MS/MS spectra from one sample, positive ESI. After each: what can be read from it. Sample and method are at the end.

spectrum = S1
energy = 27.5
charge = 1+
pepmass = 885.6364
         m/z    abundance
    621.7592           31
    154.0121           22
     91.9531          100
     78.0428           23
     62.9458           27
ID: Composition C55H90KO6+; not identified further. Another ion of the same compound would help confirm this. Some main peaks are unassigned, so the spectrum may be mixed. Retention 1105 s.

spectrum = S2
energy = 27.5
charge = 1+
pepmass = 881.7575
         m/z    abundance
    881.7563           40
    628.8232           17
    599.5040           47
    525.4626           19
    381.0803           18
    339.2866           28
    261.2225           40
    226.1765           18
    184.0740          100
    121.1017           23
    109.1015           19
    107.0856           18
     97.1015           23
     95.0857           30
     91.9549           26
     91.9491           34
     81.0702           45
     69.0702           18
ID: Small ions: 121.1017 C9H13+, 109.1015 C8H13+, 107.0856 C8H11+, 97.1015 C7H13+, 95.0857 C7H11+, 81.0702 C6H9+, 69.0702 C5H9+. No confident formula. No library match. Retention 1104 s.

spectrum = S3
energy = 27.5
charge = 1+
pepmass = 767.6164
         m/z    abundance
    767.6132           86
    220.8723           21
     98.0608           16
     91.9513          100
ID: Composition C47H84NaO6+; not identified further. This scan alone may not settle the call. Some main peaks are unassigned, so the spectrum may be mixed. Retention 1097 s.

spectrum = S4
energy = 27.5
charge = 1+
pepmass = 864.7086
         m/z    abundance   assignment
    597.4869           28  C39H65O4+
    543.4398           31  C35H59O4+
    337.2731           59  C21H37O3+
    189.1645           28    C14H21+
    133.1016           35    C10H13+
    131.0860           22    C10H11+
    123.1172           37     C9H15+
    121.1017           31     C9H13+
    119.0863           28     C9H11+
    109.1015           24     C8H13+
    107.0861           37     C8H11+
     95.0858           53     C7H11+
     93.0699           43      C7H9+
     91.9523           38
     91.0545           23      C7H7+
     81.0701          100      C6H9+
     79.0546           23      C6H7+
     67.0545           56      C5H7+
ID: Ion formula probably C55H94NO6+. Retention 1095 s.

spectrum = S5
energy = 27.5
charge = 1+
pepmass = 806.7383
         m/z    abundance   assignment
    502.5006           10  C34H64NO+
    264.2694          100   C18H34N+
    184.0737           18
    121.1021            4     C9H13+
     91.9507           14
     88.8955            3
ID: Tentatively the lipid Cer 54:7;O2 (C54H95NO3, [M+H]+). Retention 1101 s.

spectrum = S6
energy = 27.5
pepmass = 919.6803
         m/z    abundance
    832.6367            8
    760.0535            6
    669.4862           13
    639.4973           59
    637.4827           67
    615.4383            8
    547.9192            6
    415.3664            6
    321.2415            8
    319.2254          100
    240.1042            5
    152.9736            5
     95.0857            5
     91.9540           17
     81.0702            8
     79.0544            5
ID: Small ions: 95.0857 C7H11+, 81.0702 C6H9+, 79.0544 C6H7+. No confident formula. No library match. The spectrum may be mixed. Retention 1097 s.

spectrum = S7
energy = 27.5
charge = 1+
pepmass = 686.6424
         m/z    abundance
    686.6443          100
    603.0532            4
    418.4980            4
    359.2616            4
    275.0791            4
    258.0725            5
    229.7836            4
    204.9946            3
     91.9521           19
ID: Ion formula probably C43H85NNaO3+. Another ion of the same compound would help confirm this. Retention 1095 s.

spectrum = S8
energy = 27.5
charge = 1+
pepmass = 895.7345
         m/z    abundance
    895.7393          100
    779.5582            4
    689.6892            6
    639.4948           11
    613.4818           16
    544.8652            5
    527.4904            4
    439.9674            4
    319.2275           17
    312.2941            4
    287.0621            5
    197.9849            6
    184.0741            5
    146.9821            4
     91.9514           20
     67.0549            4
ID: Composition C55H100NaO7+; not identified further. This scan alone may not settle the call. Retention 1104 s.

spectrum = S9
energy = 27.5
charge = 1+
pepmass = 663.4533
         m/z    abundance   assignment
    629.8442           14
    551.3304           48 C34H48O4P+
    512.0113           13
    495.2662          100 C30H40O4P+
    439.2052           33 C26H32O4P+
    407.0067           13
    337.7659           13
    274.2537           13
    204.8691           12
    160.8206           12
    144.1076           13
     91.9537           22
     58.0691           12
ID: Tentatively Tris(2,4-di-tert-butylphenyl)phosphate, CC(C)(C)c1ccc(OP(=O)(Oc2ccc(C(C)(C)C)cc2C(C)(C)C)Oc2ccc(C(C)(C)C)cc2C(C)(C)C)c(C(C)(C)C)c1 (C42H63O4P, [M+H]+). Class: Organic phosphoric acids and derivatives. This scan alone may not settle the call. Retention 1105 s.
Ranked candidates for C42H63O4P [M+H]+: Tris(2,4-di-tert-butylphenyl)phosphate, CC(C)(C)c1ccc(OP(=O)(Oc2ccc(C(C)(C)C)cc2C(C)(C)C)Oc2ccc(C(C)(C)C)cc2C(C)(C)C)c(C(C)(C)C)c1, p=0.69 | none of these, p=0.31

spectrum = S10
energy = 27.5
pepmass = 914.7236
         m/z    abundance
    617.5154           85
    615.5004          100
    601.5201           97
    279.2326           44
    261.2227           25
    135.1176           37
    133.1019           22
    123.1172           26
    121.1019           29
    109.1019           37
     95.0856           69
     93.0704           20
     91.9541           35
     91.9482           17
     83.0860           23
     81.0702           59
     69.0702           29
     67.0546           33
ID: Small ions: 135.1176 C10H15+, 133.1019 C10H13+, 123.1172 C9H15+, 121.1019 C9H13+, 109.1019 C8H13+, 95.0856 C7H11+, 93.0704 C7H9+, 83.0860 C6H11+, 81.0702 C6H9+, 69.0702 C5H9+, 67.0546 C5H7+. No confident formula. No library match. The spectrum may be mixed. Retention 1103 s.

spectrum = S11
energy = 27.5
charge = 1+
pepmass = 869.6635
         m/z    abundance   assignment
    869.6638          100 C55H90NaO6+ (precursor)
    645.4840           14 C41H66NaO4+
    619.4691           12 C39H64NaO4+
    613.4850            7
    589.4262           20
    565.4262           17
    337.2739           14
    203.1807            6    C15H23+
    190.0038            5
    184.7913            5
    146.9824            6
     95.0860           10     C7H11+
     93.0705            6      C7H9+
     91.9487           13
     81.0705           12      C6H9+
     79.0544            5      C6H7+
     67.0546            6      C5H7+
ID: Ion formula probably C55H90NaO6+. Retention 1095 s.

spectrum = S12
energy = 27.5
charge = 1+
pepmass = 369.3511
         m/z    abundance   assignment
    369.3526          100 C27H45+ (precursor)
    215.1808           11    C16H23+
    202.2038            8
    175.1491           13    C13H19+
    161.1326           19    C12H17+
    147.1177           30    C11H15+
    135.1172           18    C10H15+
    111.1171            8     C8H15+
    109.1020           19     C8H13+
     95.0857           17     C7H11+
     94.0954            7
     91.9511           14
     81.0701            9      C6H9+
ID: [M+H-2H2O]+ of C27H48O2; a weak lead is 5-beta-cholestan-3-beta,6-beta-diol, CC(C)CCCC(C)C1CCC2C3CC(O)C4CC(O)CCC4(C)C3CCC12C or something close to it. Class: Steroids and steroid derivatives. Retention 1089 s.
Ranked candidates: Cholestan-3-One, CC(C)CCCC(C)C1CCC2C3CCC4CC(=O)CCC4(C)C3CCC12C as [M+H-H2O]+, p=0.14 | 5-beta-cholestan-3-beta,6-beta-diol, CC(C)CCCC(C)C1CCC2C3CC(O)C4CC(O)CCC4(C)C3CCC12C as [M+H-2H2O]+, p=0.05 | CC(C)CCCC(C)C1CCC2C3CCC4CC(O)CC(O)C4(C)C3CCC12C as [M+H-2H2O]+, p=0.05 | 5alpha-Hydroxycholesterol, CC(C)CCCC(C)C1CCC2C3CCC4(O)CC(O)CCC4(C)C3CCC12C as [M+H-2H2O]+, p=0.03 | 5beta-cholestane-3alpha,7alpha-diol, CC(C)CCCC(C)C1CCC2C3C(O)CC4CC(O)CCC4(C)C3CCC12C as [M+H-2H2O]+, p=0.03 | none of these, p=0.70

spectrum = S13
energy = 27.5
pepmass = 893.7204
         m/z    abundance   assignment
    893.7257          100 C55H98NaO7+ (precursor)
    817.1824            6
    706.2416            6
    637.4793           13 C39H66NaO5+
    613.4792           14 C37H66NaO5+
    346.3246            6  C24H42O+•
    319.2243           21 C18H32NaO3+
    145.9011            5
     96.9847            4
     91.9518           20
ID: Ion formula probably C55H98NaO7+. Retention 1092 s.

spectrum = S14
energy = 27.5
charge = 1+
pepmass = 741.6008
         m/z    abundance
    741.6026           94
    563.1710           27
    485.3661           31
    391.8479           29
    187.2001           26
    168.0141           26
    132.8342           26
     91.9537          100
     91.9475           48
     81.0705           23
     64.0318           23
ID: Composition C45H82NaO6+; not identified further. This scan alone may not settle the call. Some main peaks are unassigned, so the spectrum may be mixed. Retention 1092 s.

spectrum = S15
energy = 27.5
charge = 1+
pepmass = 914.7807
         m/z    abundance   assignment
    617.5190           74  C39H69O5+
    615.5033           58  C39H67O5+
    601.5196          100  C39H69O4+
    279.2339           25  C18H31O2+
    147.1174           21    C11H15+
    135.1179           28    C10H15+
    123.1175           17     C9H15+
    121.1019           29     C9H13+
    109.1018           37     C8H13+
     99.0813           19    C6H11O+
     97.1018           18     C7H13+
     95.0859           53     C7H11+
     93.0704           20      C7H9+
     91.9517           39
     91.0548           22      C7H7+
     83.0862           19     C6H11+
     81.0702           57      C6H9+
     67.0545           54      C5H7+
ID: Ion formula probably C57H104NO7+. Retention 1100 s.

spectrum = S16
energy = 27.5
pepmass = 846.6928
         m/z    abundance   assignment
    814.5748            5
    760.1569            5
    542.4911           12
    504.8683            4
    184.0739          100 C5H15NO4P+
     91.9511           14
     71.1014            3
ID: C48H97NO8P+; most likely C48H96NO8P as [M+H]+. No structure assigned. The spectrum may be mixed. Retention 1105 s.

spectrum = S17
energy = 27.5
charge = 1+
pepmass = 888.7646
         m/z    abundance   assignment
    809.1662           28
    748.9451           22
    615.4985           42  C39H67O5+
    591.5019           51  C37H67O5+
    589.4811           25  C37H65O5+
    575.5043          100  C37H67O4+
    279.2347           48  C18H31O2+
    184.0176           21
    147.1171           21    C11H15+
    137.1335           23    C10H17+
    119.0861           45     C9H11+
    109.1023           42     C8H13+
     95.0861           62     C7H11+
     93.0705           22      C7H9+
     91.9509           74
     81.0703           80      C6H9+
     71.0861           29     C5H11+
     67.0548           41      C5H7+
ID: Ion formula probably C55H102NO7+. Retention 1102 s.

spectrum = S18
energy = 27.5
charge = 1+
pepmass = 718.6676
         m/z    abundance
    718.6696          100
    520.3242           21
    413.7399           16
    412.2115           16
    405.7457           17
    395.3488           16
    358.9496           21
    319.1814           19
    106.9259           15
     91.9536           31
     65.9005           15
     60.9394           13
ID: Composition C44H89NNaO4+; not identified further. Another ion of the same compound would help confirm this. Some main peaks are unassigned, so the spectrum may be mixed. Retention 1107 s.

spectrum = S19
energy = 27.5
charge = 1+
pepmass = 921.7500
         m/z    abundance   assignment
    921.7526          100 C57H102NaO7+ (precursor)
    641.5021            4
    639.4971           27
    625.5171            4
    603.5366            6
    319.2241           14 C18H32NaO3+
    300.7816            2
    260.3116            2
    225.8455            3
     91.9519           11
     81.0705            3      C6H9+
     68.9457            2
ID: Ion formula probably C57H102NaO7+. Retention 1101 s.

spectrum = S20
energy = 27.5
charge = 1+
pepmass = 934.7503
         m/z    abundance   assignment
    821.5748           33
    623.5016           70
    376.4542           27
    374.4393           26
    372.3035           30
    337.2750          100
    282.7170           26
    133.1020           29    C10H13+
    123.1176           41     C9H15+
    121.1014           27     C9H13+
    119.0857           41     C9H11+
    105.0704           32      C8H9+
     95.0859           52     C7H11+
     91.9544           82
     91.9482           44
     91.0544           26      C7H7+
     81.0700           32      C6H9+
     67.0545           51      C5H7+
ID: Ion formula probably C57H101NNaO7+. Another ion of the same compound would help confirm this. Retention 1095 s.

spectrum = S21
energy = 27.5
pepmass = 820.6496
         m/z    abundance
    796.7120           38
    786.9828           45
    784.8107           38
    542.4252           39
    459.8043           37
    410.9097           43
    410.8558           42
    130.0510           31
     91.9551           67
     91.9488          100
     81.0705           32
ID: Ion formula probably C47H92NNaO6P+. Another ion of the same compound would help confirm this. The spectrum may be mixed. Retention 1103 s.

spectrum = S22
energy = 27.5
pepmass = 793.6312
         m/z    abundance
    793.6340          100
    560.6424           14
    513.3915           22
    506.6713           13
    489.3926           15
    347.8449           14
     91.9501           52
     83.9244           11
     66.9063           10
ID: Composition C49H86NaO6+; not identified further. Another ion of the same compound would help confirm this. Retention 1107 s.

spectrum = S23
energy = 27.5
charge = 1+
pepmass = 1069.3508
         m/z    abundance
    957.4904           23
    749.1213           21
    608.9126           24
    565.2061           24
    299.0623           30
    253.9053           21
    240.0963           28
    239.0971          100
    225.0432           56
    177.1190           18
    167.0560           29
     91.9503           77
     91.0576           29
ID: Likely siloxane background ion. Retention 1099 s.

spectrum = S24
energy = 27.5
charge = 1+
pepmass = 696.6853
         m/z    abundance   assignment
    678.6775           97 C44H88NO3+
    328.3228           77 C20H42NO2+
    310.3129           66  C20H40NO+
    292.2995           46   C20H38N+
     91.9494           87
     83.0241           34
     60.0447          100    C2H6NO+
ID: Tentatively the lipid Cer 44:0;O3 (C44H89NO4, [M+H]+). Retention 1103 s.

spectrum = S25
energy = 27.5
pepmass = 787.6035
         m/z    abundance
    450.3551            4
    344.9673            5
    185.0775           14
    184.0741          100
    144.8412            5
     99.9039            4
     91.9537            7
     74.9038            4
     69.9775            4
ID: Composition C44H85NO8P+; not identified further. The selected precursor is its M+1 isotope peak. Retention 1107 s.

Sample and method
Sample origin: Mus musculus
Instrument: Thermo Q Exactive Orbitrap
Sample metadata: treatment: vehicle; medium: high-fat diet; material: blood plasma; chromatography: Reversed phase; Thermo Acclaim C30 (150 x 2.1mm,3um); diet: HFD; sample source: Plasma
Project: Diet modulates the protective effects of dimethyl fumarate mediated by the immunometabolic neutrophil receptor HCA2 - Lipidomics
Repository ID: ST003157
